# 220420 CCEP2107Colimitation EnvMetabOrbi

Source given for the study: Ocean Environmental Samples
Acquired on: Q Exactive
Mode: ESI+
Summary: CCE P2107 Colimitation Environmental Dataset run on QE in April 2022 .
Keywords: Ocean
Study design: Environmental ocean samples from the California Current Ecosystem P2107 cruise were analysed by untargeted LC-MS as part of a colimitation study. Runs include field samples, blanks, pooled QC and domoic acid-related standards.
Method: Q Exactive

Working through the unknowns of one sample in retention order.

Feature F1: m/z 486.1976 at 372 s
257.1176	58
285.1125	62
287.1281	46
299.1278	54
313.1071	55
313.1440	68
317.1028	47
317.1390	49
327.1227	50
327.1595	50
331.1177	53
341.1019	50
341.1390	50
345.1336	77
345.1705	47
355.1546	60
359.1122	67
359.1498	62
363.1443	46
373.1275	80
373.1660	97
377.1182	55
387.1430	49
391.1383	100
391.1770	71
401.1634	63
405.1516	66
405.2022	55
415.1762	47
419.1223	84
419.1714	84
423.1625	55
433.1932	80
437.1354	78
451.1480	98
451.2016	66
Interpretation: Ion formula probably C22H32NO11+.

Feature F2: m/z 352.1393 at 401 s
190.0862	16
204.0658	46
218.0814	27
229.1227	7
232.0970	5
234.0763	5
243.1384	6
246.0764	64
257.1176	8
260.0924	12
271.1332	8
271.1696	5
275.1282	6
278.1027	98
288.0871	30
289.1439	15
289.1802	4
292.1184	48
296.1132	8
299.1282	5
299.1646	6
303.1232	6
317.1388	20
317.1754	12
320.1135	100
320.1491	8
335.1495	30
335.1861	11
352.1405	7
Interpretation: C17H22NO7+; most likely C17H21NO7 as [M+H]+. No structure assigned.

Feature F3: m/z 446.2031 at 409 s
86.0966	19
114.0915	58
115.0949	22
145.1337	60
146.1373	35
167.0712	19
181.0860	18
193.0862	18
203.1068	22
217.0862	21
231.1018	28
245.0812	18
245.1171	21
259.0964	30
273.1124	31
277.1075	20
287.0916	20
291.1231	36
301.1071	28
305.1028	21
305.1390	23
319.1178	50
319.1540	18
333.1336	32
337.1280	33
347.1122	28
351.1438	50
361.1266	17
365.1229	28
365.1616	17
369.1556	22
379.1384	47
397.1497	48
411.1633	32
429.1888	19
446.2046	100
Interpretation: Reads as metal adduct ion.

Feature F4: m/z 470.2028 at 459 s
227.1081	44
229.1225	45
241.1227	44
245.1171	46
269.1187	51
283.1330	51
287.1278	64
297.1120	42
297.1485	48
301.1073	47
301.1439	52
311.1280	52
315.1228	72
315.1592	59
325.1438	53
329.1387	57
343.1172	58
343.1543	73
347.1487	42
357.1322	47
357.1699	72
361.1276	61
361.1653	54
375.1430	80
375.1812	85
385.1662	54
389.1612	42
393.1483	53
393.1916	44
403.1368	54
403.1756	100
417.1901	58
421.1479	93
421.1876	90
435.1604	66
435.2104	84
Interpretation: C22H32NO10+; most likely C22H28O10 as [M+NH4]+. No structure assigned.

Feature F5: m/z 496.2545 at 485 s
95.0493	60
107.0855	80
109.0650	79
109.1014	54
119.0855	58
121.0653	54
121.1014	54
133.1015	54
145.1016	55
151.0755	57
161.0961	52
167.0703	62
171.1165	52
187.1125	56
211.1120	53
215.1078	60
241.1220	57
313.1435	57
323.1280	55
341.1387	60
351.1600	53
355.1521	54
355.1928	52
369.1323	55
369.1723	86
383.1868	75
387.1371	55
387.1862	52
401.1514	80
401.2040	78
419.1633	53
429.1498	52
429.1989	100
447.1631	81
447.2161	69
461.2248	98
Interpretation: Ion formula probably C25H38NO9+.

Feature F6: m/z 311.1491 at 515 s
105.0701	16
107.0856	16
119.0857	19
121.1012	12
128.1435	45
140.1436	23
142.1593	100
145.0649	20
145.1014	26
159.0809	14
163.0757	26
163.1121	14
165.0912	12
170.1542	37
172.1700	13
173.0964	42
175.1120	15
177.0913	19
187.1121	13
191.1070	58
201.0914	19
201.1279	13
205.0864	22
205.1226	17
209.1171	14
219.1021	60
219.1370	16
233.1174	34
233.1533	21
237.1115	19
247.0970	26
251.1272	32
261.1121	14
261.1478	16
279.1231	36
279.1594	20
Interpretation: Peaks explained: 219.1021 C13H15O3+, 191.1070 C12H15O2+, 173.0964 C12H13O+. C16H23O6+; most likely C16H22O6 as [M+H]+. No structure assigned.

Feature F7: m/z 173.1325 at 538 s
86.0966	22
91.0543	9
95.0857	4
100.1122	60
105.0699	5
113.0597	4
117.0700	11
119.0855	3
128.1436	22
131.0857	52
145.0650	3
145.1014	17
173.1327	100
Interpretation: Losses from the precursor: C2H4 to 145.1014, C3H6 to 131.0857, C4H8 to 117.0700. Fragments with one fitting formula: 145.1014 C11H13+, 131.0857 C10H11+, 117.0700 C9H9+, 105.0699 C8H9+, 91.0543 C7H7+.

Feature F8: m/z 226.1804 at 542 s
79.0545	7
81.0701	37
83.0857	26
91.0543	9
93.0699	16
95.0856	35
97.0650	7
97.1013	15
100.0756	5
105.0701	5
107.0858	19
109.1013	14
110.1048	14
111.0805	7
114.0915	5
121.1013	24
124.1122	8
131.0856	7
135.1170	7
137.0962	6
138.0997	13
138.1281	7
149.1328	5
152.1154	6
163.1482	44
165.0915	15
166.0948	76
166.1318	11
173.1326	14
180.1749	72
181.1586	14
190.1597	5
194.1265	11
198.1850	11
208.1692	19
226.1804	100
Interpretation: Main product ions: 180.1749 C12H22N+, 163.1482 C12H19+. Ion formula C13H24NO2+; adduct and structure open.

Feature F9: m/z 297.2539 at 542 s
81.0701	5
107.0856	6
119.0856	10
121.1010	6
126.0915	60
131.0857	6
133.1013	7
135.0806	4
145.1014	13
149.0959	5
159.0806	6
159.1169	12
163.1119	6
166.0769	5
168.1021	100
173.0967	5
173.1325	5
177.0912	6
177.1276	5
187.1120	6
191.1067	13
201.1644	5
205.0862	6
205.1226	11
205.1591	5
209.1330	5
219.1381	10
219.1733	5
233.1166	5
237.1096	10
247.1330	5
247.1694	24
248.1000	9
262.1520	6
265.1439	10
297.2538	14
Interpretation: C17H33N2O2+; most likely C17H32N2O2 as [M+H]+. No structure assigned. This scan alone may not settle the call.

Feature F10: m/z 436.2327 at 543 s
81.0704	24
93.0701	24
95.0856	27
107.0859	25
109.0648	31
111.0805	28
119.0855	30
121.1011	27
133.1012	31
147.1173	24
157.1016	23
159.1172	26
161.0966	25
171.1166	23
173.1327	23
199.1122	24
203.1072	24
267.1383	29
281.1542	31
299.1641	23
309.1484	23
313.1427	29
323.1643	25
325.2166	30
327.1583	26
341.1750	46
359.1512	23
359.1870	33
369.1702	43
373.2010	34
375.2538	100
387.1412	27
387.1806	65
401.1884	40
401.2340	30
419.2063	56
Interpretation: C23H34NO7+; most likely C23H30O7 as [M+NH4]+. No structure assigned.

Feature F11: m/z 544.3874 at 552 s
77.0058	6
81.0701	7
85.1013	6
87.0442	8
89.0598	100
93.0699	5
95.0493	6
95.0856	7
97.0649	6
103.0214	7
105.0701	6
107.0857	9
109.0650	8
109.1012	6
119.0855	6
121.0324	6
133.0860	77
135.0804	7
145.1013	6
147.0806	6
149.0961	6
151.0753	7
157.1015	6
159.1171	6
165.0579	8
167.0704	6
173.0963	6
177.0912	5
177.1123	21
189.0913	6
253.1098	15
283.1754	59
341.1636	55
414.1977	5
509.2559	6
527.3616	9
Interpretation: Fragments with one fitting formula: 133.0860 C6H13O3+, 109.0650 C7H9O+, 107.0857 C8H11+, 89.0598 C4H9O2+, 87.0442 C4H7O2+. Commonly read as 133.0860 (polyethylene glycol unit), 89.0598 (polyethylene glycol unit), though other structures fit.

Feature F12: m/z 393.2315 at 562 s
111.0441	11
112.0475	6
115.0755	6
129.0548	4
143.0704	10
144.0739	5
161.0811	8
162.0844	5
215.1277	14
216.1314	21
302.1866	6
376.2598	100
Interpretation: Ion formula C18H34NO8+; adduct and structure open. What was isolated is the M+1 isotope of that ion.

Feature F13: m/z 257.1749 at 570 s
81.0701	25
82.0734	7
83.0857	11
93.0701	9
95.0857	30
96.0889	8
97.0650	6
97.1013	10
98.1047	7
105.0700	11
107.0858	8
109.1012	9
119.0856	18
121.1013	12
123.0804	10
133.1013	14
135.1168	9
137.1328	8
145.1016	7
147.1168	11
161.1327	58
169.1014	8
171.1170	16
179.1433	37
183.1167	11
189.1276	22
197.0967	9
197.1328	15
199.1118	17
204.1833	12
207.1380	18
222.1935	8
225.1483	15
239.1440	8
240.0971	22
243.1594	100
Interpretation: Fragments: 243.1594 C13H23O4+, 189.1276 C13H17O+, 179.1433 C12H19O+, 161.1327 C12H17+, 95.0857 C7H11+, 81.0701 C6H9+. A weak lead: FA 13:2;O2 methyl ester, C14H24O4, [M+H]+.

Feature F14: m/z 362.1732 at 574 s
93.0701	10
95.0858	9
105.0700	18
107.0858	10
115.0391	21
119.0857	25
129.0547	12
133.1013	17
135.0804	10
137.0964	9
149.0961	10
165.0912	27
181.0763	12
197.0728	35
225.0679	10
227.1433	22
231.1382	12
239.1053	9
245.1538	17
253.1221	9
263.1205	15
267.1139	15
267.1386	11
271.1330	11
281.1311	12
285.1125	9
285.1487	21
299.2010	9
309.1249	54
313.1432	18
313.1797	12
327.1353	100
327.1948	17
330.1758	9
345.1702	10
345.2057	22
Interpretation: Tentative formulas, best first: C16H29NO6P+ (score 0.62, explains 83%). Losses from the precursor: H2O + NH3 to 327.1353. Fragments with one fitting formula: 165.0912 C10H13O2+, 133.1013 C10H13+, 119.0857 C9H11+, 115.0391 C5H7O3+, 105.0700 C8H9+.

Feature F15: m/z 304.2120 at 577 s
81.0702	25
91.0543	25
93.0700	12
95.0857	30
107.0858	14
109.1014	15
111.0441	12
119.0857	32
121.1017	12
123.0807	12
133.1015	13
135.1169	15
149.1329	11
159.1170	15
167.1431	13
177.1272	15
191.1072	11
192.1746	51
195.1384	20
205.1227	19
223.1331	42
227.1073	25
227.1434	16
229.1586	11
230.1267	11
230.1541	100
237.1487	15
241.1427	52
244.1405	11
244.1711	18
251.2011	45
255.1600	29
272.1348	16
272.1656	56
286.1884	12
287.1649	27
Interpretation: Ion formula probably C15H30NO5+.

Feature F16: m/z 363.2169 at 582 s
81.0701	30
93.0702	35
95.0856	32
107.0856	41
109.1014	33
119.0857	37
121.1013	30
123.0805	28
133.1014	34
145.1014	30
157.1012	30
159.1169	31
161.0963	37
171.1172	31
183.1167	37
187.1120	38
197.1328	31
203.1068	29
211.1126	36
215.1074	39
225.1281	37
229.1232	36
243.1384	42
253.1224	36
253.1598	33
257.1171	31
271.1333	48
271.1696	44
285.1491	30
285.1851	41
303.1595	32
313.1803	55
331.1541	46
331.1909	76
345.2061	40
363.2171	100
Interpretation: C21H31O5+; most likely C21H30O5 as [M+H]+. No structure assigned.
